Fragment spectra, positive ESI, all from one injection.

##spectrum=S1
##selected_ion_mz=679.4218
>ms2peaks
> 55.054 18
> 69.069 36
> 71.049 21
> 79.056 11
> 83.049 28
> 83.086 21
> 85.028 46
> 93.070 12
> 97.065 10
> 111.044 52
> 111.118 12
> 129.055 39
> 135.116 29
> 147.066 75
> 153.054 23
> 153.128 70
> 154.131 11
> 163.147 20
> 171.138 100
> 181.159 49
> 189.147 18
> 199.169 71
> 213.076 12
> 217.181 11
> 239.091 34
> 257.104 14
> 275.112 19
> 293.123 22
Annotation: Tentatively CCCCCCCCCC(CC(=O)OC(CCCCCCC)CC(=O)O)OC1OC(C)C(O)C(O)C1OC1OC(C)C(O)C(O)C1O or a related isomer (C34H62O13, [M+H]+). Likely class: Fatty Acyls. Estimated probability 0.52. tR 1050 s.
Candidates for C34H62O13 [M+H]+, with the chance of each: CCCCCCCCCC(CC(=O)OC(CCCCCCC)CC(=O)O)OC1OC(C)C(O)C(O)C1OC1OC(C)C(O)C(O)C1O: 0.11; CCCCCCCCCC(CC(=O)O)OC(=O)CC(CCCCCCC)OC1OC(C)C(O)C(O)C1OC1OC(C)C(O)C(O)C1O: 0.04; something else: 0.85
Fragment ions: 55.054 C4H7+; 69.069 C5H9+; 71.049 C4H7O+; 83.049 C5H7O+; 83.086 C6H11+; 85.028 C4H5O2+; 93.070 C7H9+; 97.065 C6H9O+; 111.044 C6H7O2+; 111.118 C8H15+; 129.055 C6H9O3+; 135.116 C10H15+; 147.066 C6H11O4+; 153.054 C8H9O3+; 153.128 C10H17O+; 163.147 C12H19+; 171.138 C10H19O2+; 181.159 C12H21O+; 199.169 C12H23O2+; 213.076 C10H13O5+; 239.091 C12H15O5+; 275.112 C12H19O7+; 293.123 C12H21O8+

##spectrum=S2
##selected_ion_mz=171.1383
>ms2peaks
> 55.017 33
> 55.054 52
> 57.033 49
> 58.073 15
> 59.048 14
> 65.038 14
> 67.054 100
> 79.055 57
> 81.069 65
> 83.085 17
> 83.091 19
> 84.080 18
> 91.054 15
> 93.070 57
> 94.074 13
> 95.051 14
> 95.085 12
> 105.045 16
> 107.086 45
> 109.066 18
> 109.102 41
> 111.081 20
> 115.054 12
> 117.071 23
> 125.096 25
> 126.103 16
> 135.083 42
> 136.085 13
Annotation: Neutral losses: C2H6O to 125.096. By mass alone: 126.103 C6H12N3+, 111.081 C7H11O+, 67.054 C5H7+, 57.033 C3H5O+, 55.054 C4H7+, 55.017 C3H3O+. tR 1056 s.

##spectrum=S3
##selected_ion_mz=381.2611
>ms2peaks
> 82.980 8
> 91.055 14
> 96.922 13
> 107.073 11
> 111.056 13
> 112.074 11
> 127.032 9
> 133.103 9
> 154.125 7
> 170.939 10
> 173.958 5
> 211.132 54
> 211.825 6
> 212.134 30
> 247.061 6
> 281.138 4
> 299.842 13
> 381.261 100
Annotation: By mass alone: 111.056 C5H7N2O+, 91.055 C7H7+. Possible markers: 91.055 (benzyl or tropylium). tR 1068 s.

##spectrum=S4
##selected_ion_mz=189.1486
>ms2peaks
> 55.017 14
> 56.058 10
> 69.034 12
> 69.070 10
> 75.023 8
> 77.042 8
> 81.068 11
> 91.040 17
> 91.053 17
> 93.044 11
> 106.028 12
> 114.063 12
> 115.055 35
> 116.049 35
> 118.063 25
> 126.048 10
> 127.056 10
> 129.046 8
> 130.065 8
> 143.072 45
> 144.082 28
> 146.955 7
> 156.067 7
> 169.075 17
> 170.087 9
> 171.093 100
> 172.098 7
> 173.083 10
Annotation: Tentative composition C10H21O3+. tR 1068 s.

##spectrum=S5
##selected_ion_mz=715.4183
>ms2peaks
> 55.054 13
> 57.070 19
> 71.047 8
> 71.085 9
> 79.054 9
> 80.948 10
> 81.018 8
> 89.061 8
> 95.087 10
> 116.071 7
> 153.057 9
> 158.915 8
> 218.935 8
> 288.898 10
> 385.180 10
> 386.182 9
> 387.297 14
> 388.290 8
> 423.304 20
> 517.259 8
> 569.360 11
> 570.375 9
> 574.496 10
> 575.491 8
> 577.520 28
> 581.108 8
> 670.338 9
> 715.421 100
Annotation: Neutral losses: C6H10O4 to 569.360. By mass alone: 116.071 C5H10NO2+, 79.054 C6H7+, 57.070 C4H9+, 55.054 C4H7+. tR 1085 s.

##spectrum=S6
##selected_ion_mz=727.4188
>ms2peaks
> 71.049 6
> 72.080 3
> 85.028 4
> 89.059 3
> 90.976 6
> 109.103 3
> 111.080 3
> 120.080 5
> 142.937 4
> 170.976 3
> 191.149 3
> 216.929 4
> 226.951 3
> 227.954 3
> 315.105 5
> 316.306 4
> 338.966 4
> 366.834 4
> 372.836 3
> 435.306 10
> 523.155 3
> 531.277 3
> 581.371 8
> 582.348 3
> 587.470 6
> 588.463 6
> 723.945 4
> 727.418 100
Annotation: By mass alone: 89.059 C4H9O2+, 85.028 C4H5O2+, 71.049 C4H7O+. Possible markers: 89.059 (polyethylene glycol unit). tR 1097 s.

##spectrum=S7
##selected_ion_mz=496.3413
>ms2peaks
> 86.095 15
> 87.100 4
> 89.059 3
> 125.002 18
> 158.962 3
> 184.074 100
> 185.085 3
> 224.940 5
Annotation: Composition C24H51NO7P+; not identified further. Likely class: Glycerophospholipids. This scan alone may not settle the call. Estimated probability 0.91. tR 1101 s.
Fragment ions: 184.074 C5H15NO4P+

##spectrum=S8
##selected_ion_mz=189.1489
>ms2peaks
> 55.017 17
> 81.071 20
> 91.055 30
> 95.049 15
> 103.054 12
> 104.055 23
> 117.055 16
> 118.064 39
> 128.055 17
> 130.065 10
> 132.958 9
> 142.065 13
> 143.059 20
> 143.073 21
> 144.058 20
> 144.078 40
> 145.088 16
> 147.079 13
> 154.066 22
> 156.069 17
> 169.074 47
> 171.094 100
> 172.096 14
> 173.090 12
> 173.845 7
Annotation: By mass alone: 117.055 C5H9O3+. tR 1106 s.

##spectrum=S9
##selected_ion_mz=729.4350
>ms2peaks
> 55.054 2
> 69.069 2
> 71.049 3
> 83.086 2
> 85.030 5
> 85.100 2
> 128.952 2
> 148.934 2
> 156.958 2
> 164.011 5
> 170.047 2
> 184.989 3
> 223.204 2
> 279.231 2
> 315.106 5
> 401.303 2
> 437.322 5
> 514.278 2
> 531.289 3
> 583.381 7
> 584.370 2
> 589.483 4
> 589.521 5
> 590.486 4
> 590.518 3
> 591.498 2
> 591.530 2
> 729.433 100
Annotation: By mass alone: 83.086 C6H11+, 55.054 C4H7+. tR 1133 s.

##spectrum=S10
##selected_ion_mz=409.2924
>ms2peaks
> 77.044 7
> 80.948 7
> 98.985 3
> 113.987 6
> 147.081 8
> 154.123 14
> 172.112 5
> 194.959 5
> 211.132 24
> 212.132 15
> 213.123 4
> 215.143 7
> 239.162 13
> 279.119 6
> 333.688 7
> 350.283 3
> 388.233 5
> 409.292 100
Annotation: By mass alone: 172.112 C12H14N+, 154.123 C9H16NO+. tR 1149 s.

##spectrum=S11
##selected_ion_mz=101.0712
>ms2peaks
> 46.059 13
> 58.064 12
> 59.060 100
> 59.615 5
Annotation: Composition C4H9N2O+; not identified further. Estimated probability 0.94. tR 1166 s.
Fragment ions: 59.060 C2H7N2+ (C2H2O lost)

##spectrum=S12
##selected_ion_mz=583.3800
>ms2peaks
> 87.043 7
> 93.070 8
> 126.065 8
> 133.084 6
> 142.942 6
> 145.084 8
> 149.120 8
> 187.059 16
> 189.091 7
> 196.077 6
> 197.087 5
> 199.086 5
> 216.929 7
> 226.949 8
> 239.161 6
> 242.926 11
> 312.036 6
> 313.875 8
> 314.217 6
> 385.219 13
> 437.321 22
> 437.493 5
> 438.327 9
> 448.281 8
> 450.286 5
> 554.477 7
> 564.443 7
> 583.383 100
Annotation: Neutral losses: C6H10O4 to 437.321. By mass alone: 93.070 C7H9+. tR 1184 s.

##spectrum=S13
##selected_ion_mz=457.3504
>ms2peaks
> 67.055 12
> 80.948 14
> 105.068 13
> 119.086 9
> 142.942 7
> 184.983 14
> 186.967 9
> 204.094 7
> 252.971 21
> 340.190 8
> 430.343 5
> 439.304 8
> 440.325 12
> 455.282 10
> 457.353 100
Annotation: Neutral losses: NH3 to 440.325. By mass alone: 119.086 C9H11+. tR 1189 s.

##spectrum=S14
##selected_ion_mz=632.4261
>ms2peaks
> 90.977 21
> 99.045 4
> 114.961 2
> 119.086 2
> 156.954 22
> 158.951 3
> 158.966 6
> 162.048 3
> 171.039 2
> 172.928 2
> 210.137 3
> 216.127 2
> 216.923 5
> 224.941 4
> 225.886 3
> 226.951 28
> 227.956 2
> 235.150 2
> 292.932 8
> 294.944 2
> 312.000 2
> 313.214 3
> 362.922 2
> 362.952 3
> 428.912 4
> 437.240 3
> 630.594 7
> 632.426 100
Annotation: By mass alone: 119.086 C9H11+, 99.045 C5H7O2+. tR 1271 s.

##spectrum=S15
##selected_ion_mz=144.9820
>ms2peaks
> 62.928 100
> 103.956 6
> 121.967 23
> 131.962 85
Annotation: Reads as inorganic or metal-containing ion. Estimated probability 0.80. tR 1337 s.

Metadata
Source: Pseudomonas aeruginosa
Instrument: timsTOF Pro
Sample metadata: material: bacterial cell pellet; method: reversed-phase C18 LC-MS, ESI positive, timsTOF Pro; extract: methanol; time: grown to OD600 about 2; strain: isolate ZG8038581181; medium: LB medium
Study: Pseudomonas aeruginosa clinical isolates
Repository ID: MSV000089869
